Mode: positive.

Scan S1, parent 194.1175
58.0656:17 C3H8N+ loss of C8H8O2; 67.0546:4 C5H7+ loss of C6H9NO2; 71.9405:3; 71.9522:9; 81.0701:6 C6H9+ loss of C5H7NO2; 91.0541:4 C7H7+ loss of C4H9NO2; 93.0699:3 C7H9+ loss of C4H7NO2; 95.0855:5 C7H11+ loss of C4H5NO2; 111.9685:8; 112.9668:12; 112.9785:5; 119.0855:3 C9H11+ loss of C2H5NO2; 129.9791:4; 130.9774:3; 135.0442:62 C8H7O2+ loss of C3H9N; 136.0476:3; 148.9768:4; 175.1484:5; 194.1176:100 precursor
Call: Tentatively (4-carboxyphenyl)methyl-trimethylazanium, C[N+](C)(C)Cc1ccc(C(=O)O)cc1 (C11H16NO2, [M]+). Estimated probability 0.50. Eluted at 404 s.
Candidates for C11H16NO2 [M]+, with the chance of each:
(4-carboxyphenyl)methyl-trimethylazanium, C[N+](C)(C)Cc1ccc(C(=O)O)cc1: 50%
something else: 50%

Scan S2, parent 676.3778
67.0547:9 C5H7+; 69.0703:7 C5H9+; 79.0546:6 C6H7+; 81.0702:15 C6H9+; 83.0859:8 C6H11+; 86.0966:18 C5H12N+; 95.0856:9 C7H11+; 104.1070:7 C5H14NO+; 105.0700:14 C8H9+; 109.0650:7 C7H9O+; 133.0645:10 C9H9O+; 137.0597:22 C8H9O2+; 151.0755:14 C9H11O2+; 184.0735:100; 185.0772:8; 535.3624:19 C29H52NaO7+ loss of C2H8NO4P
Call: Ion formula probably C31H60NNaO11P+. This ion alone may not settle the call. Estimated probability 0.58. Eluted at 405 s.

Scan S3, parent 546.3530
57.0704:11 C4H9+; 71.0859:11 C5H11+; 81.0701:5 C6H9+; 85.1014:7 C6H13+; 86.0966:36 C5H12N+; 95.0856:8 C7H11+; 104.1070:6 C5H14NO+; 146.9818:100 C2H5NaO4P+; 341.3055:30 C21H41O3+; 487.2802:31 C23H45NaO7P+ loss of C3H9N; 546.3535:11 precursor
Call: Likely formula C26H54NO7P ([M+Na]+, ion C26H54NNaO7P+). Class: Glycerophospholipids. Estimated probability 1.00. Eluted at 405 s.

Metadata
Organism or sample type: Mus musculus
Mass spectrometer: Q Exactive
Preparation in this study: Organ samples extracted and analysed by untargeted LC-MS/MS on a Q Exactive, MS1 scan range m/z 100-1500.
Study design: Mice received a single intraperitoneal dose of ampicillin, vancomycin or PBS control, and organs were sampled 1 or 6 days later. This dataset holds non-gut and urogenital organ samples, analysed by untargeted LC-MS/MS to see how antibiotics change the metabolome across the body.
Run details: sex: female; material: heart
Title: ABX 3D Mouse Plates 22-28
Keywords: 3DMouse
